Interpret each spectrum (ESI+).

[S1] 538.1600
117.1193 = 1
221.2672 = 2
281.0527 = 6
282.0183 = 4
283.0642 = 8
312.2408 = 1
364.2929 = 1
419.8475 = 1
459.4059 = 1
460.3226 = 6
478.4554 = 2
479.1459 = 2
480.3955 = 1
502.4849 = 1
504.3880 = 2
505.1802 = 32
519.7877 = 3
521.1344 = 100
Precursor loses NH3 to 521.1344. Formula: undetermined. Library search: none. It comes off at 37.8 min.

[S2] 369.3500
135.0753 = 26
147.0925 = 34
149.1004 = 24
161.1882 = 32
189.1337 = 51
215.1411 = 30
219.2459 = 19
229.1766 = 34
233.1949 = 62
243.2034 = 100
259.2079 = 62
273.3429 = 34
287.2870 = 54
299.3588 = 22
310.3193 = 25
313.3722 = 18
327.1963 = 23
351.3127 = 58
Composition C27H45+; not identified further. A better scan would help confirm this. Much of the strong signal is not assigned to this ion. It comes off at 37.4 min.

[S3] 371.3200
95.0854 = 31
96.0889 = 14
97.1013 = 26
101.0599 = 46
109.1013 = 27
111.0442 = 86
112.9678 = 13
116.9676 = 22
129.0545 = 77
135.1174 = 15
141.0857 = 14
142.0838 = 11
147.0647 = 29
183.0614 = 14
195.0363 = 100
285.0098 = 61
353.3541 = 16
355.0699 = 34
Low-mass fragments fit 135.1174 C10H15+, 111.0442 C6H7O2+, 109.1013 C8H13+, 101.0599 C5H9O2+, 97.1013 C7H13+, 95.0854 C7H11+. Formula: undetermined. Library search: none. It comes off at 38.0 min.

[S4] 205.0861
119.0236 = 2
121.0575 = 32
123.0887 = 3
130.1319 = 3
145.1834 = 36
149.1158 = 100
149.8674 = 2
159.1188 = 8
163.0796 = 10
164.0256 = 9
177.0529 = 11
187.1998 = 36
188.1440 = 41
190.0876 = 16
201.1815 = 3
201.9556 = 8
Best ion formula, uncertain: C12H13O3+. A better scan would help confirm this. Much of the strong signal is not assigned to this ion. It comes off at 37.2 min.

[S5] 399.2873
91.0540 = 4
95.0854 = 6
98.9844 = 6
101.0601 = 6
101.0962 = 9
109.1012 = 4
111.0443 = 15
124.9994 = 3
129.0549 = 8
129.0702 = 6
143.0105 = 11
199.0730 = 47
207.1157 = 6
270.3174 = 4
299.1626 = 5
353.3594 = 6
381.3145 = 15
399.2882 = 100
Low-mass fragments fit 129.0702 C10H9+, 129.0549 C6H9O3+, 111.0443 C6H7O2+, 109.1012 C8H13+, 101.0601 C5H9O2+, 95.0854 C7H11+, 91.0540 C7H7+. Formula: undetermined. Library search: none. It comes off at 38.0 min.

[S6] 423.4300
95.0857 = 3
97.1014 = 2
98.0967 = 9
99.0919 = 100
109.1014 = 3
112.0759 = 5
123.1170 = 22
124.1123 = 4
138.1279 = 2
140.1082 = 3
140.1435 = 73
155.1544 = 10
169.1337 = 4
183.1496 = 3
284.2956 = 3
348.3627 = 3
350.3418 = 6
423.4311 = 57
[M+H]+ of C27H54N2O; a weak lead is N-(2,2,6,6-tetramethylpiperidin-4-yl)octadecanamide, CCCCCCCCCCCCCCCCCC(=O)NC1CC(C)(C)NC(C)(C)C1 or something close to it. It comes off at 38.6 min.
Peak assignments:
- m/z 98.0967 C6H12N+
- m/z 99.0919 C5H11N2+
- m/z 112.0759 C6H10NO+
- m/z 123.1170 C9H15+
- m/z 124.1123 C8H14N+
- m/z 140.1435 C9H18N+
- m/z 155.1544 C9H19N2+
- m/z 169.1337 C9H17N2O+
- m/z 350.3418 C23H44NO+ (loss of C4H11N)
- m/z 423.4311 C27H55N2O+ (precursor)
Candidates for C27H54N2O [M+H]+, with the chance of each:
- N-(2,2,6,6-tetramethylpiperidin-4-yl)octadecanamide, CCCCCCCCCCCCCCCCCC(=O)NC1CC(C)(C)NC(C)(C)C1 0.65
- something else 0.35

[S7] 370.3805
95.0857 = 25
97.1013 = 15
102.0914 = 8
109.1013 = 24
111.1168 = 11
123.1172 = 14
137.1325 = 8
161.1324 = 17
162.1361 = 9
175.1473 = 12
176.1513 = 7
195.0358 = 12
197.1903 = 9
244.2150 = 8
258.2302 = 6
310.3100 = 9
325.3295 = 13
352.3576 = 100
Low-mass fragments fit 161.1324 C12H17+, 137.1325 C10H17+, 123.1172 C9H15+, 111.1168 C8H15+, 109.1013 C8H13+, 97.1013 C7H13+, 95.0857 C7H11+. Formula: undetermined. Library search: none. It comes off at 38.4 min.

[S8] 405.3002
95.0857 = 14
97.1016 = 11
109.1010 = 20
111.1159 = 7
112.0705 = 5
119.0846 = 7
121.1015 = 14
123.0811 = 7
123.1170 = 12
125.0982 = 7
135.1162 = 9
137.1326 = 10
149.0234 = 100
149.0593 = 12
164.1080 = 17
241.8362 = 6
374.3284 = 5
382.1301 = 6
Best ion formula, uncertain: C25H41O4+. It comes off at 38.8 min.
Peak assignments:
- m/z 95.0857 C7H11+
- m/z 97.1016 C7H13+
- m/z 109.1010 C8H13+
- m/z 121.1015 C9H13+
- m/z 123.0811 C8H11O+
- m/z 123.1170 C9H15+
- m/z 135.1162 C10H15+
- m/z 137.1326 C10H17+
- m/z 149.0234 C8H5O3+
- m/z 149.0593 C9H9O2+

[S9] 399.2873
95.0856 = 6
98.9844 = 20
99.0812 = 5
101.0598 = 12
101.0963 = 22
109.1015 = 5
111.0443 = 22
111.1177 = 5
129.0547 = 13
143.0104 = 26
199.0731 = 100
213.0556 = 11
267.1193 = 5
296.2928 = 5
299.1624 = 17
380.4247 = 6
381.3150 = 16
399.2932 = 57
Low-mass fragments fit 111.0443 C6H7O2+, 101.0963 C6H13O+, 95.0856 C7H11+. Formula candidates: C24H40NaO3+ (score 0.33, explains 82%). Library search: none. It comes off at 39.0 min.

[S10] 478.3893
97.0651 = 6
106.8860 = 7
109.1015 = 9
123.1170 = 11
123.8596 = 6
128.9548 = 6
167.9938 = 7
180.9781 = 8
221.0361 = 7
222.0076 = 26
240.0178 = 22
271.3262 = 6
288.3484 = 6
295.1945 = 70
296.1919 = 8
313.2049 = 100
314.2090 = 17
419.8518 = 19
Low-mass fragments fit 123.1170 C9H15+, 109.1015 C8H13+, 97.0651 C6H9O+. Formula: undetermined. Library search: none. It comes off at 38.4 min.

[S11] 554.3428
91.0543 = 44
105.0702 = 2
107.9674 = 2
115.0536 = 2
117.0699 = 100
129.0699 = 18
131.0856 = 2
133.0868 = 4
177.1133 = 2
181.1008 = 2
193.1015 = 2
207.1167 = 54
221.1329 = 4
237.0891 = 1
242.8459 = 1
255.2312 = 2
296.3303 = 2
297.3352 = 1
Low-mass fragments fit 129.0699 C10H9+, 117.0699 C9H9+, 91.0543 C7H7+. Formula candidates: C26H53NO9P+ (score 0.16, explains 90%). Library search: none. It comes off at 38.7 min.

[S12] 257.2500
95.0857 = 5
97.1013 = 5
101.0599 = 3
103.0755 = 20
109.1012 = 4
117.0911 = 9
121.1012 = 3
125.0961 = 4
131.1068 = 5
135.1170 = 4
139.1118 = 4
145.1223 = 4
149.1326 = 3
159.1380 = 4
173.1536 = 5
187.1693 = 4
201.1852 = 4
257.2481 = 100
Best ion formula, uncertain: C16H33O2+. It comes off at 36.7 min.
Peak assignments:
- m/z 95.0857 C7H11+
- m/z 97.1013 C7H13+
- m/z 101.0599 C5H9O2+
- m/z 103.0755 C5H11O2+
- m/z 109.1012 C8H13+
- m/z 117.0911 C6H13O2+
- m/z 121.1012 C9H13+
- m/z 125.0961 C8H13O+
- m/z 131.1068 C7H15O2+
- m/z 135.1170 C10H15+
- m/z 139.1118 C9H15O+
- m/z 145.1223 C8H17O2+
- m/z 159.1380 C9H19O2+ (loss of C7H14)
- m/z 173.1536 C10H21O2+ (loss of C6H12)
- m/z 187.1693 C11H23O2+ (loss of C5H10)
- m/z 201.1852 C12H25O2+ (loss of C4H8)
- m/z 257.2481 C16H33O2+ (precursor)
Candidates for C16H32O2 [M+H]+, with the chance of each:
- Methyl pentadecanoate, CCCCCCCCCCCCCCC(=O)OC 0.18
- something else 0.82

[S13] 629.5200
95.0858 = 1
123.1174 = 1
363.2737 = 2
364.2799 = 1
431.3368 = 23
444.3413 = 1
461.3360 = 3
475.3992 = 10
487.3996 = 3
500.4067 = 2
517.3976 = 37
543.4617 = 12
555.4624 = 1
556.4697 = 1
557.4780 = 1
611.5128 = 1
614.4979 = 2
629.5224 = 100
Formula candidates: C34H69N4O6+ (score 0.09, explains 98%). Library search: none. It comes off at 36.8 min.

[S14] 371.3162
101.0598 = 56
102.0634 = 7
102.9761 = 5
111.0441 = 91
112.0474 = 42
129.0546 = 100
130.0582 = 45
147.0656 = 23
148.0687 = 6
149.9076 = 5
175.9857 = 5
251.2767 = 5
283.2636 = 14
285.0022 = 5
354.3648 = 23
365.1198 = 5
[M+H]+ of C22H42O4, probably Di(2-ethylhexyl) adipate, CCCCC(CC)COC(=O)CCCCC(=O)OCC(CC)CCCC. It comes off at 37.0 min.
Peak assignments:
- m/z 101.0598 C5H9O2+
- m/z 111.0441 C6H7O2+
- m/z 129.0546 C6H9O3+
- m/z 147.0656 C6H11O4+
- m/z 283.2636 C18H35O2+ (loss of C4H8O2)
Candidates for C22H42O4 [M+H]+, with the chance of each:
- Di(2-ethylhexyl) adipate, CCCCC(CC)COC(=O)CCCCC(=O)OCC(CC)CCCC 0.84
- something else 0.16

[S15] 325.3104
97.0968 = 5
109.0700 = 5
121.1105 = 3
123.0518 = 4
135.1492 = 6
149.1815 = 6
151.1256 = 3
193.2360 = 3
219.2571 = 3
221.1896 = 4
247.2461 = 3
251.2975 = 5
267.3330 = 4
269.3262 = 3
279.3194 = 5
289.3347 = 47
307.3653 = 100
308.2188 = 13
Composition C21H41O2+; not identified further. A better scan would help confirm this. Much of the strong signal is not assigned to this ion. It comes off at 36.8 min.

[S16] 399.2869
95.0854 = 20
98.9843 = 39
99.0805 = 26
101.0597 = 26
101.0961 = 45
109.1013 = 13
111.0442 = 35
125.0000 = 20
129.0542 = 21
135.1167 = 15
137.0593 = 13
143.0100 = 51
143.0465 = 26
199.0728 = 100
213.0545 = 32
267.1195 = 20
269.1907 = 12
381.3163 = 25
Best ion formula, uncertain: C24H40NaO3+. It comes off at 36.6 min.
Peak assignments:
- m/z 95.0854 C7H11+
- m/z 99.0805 C6H11O+
- m/z 101.0597 C5H9O2+
- m/z 101.0961 C6H13O+
- m/z 109.1013 C8H13+
- m/z 111.0442 C6H7O2+
- m/z 129.0542 C6H9O3+
- m/z 135.1167 C10H15+
- m/z 137.0593 C8H9O2+
- m/z 143.0100 C7H4NaO2+
- m/z 143.0465 C8H8NaO+
- m/z 199.0728 C11H12NaO2+

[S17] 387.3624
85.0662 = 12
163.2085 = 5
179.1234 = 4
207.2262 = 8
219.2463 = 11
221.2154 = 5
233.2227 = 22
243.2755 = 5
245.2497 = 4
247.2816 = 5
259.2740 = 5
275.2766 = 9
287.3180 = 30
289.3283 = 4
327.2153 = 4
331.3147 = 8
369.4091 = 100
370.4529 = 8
Composition C27H47O+; not identified further. A better scan would help confirm this. Much of the strong signal is not assigned to this ion. It comes off at 37.9 min.

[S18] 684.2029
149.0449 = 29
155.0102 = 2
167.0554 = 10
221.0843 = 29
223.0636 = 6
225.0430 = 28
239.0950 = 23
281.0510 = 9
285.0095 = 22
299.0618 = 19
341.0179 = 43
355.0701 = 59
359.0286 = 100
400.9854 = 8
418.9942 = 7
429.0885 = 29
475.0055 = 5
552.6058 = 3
Likely siloxane background ion. It comes off at 38.9 min.

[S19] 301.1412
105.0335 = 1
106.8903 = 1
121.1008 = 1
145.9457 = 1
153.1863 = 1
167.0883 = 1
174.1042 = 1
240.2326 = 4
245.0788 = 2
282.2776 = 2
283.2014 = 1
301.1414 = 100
C16H22NaO4+; most likely C16H22O4 as [M+Na]+. No structure assigned. It comes off at 36.6 min.

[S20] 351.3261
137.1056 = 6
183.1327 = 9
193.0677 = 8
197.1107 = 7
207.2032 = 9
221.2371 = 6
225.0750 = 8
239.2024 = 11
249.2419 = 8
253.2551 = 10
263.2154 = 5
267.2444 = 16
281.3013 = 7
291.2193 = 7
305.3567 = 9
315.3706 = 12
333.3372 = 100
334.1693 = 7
Composition C23H43O2+; not identified further. A better scan would help confirm this. Much of the strong signal is not assigned to this ion. It comes off at 37.9 min.

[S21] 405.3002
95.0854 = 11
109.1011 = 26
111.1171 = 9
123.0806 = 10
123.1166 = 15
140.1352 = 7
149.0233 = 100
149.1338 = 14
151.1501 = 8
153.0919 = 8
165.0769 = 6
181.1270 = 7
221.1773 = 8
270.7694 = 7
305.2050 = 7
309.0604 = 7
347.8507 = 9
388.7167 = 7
Best ion formula, uncertain: C25H41O4+. It comes off at 37.8 min.
Peak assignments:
- m/z 95.0854 C7H11+
- m/z 109.1011 C8H13+
- m/z 111.1171 C8H15+
- m/z 123.0806 C8H11O+
- m/z 123.1166 C9H15+
- m/z 149.0233 C8H5O3+
- m/z 153.0919 C9H13O2+

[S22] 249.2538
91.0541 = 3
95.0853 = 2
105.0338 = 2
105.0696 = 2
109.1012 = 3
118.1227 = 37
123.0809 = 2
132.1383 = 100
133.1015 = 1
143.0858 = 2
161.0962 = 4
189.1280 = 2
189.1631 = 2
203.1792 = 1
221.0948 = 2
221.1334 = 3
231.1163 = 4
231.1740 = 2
Low-mass fragments fit 132.1383 C7H18NO+, 118.1227 C6H16NO+. Formula: undetermined. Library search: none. It comes off at 36.9 min.

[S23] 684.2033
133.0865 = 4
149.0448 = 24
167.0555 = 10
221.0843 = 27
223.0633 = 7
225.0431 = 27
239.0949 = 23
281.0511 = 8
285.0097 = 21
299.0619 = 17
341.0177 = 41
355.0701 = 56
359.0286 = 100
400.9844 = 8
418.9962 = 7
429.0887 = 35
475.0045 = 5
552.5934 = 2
Likely siloxane background ion. It comes off at 37.4 min.

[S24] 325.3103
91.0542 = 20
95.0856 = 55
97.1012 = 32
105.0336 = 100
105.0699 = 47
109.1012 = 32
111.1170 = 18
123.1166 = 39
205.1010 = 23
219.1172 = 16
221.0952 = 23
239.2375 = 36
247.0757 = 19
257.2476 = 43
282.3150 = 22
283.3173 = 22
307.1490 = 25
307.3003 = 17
Composition C21H41O2+; not identified further. It comes off at 37.9 min.
Peak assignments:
- m/z 91.0542 C7H7+
- m/z 95.0856 C7H11+
- m/z 97.1012 C7H13+
- m/z 105.0699 C8H9+
- m/z 109.1012 C8H13+
- m/z 111.1170 C8H15+
- m/z 123.1166 C9H15+
- m/z 239.2375 C16H31O+ (loss of C5H10O)
- m/z 257.2476 C16H33O2+ (loss of C5H8)
- m/z 307.3003 C21H39O+ (loss of H2O)

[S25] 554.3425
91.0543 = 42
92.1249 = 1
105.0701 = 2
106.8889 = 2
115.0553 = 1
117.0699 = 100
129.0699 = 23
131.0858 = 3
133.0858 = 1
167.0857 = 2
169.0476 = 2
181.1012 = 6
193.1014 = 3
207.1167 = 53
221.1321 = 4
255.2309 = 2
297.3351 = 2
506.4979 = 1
Low-mass fragments fit 129.0699 C10H9+, 117.0699 C9H9+, 91.0543 C7H7+. Formula candidates: C26H53NO9P+ (score 0.11, explains 83%). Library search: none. It comes off at 37.1 min.

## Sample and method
Species: Homo sapiens
Acquired on: LTQ Orbitrap Velos
Preparation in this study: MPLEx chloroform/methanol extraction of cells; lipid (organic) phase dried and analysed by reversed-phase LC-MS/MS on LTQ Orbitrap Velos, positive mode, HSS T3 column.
Study design: Lipidomics of primary human airway epithelial cells infected with recombinant icMERS-CoV or mock-treated, sampled over a 0 to 48 h time course. The design compares infected with time-matched mock cells to define the host lipid response.
This injection: treatment: icMERS-CoV infection; extract: MPLEx chloroform/methanol, lipid phase; method: lipidomics, positive mode, LC-MS/MS, LTQ Orbitrap Velos; time: 12 h; material: primary human airway epithelial cells
Study: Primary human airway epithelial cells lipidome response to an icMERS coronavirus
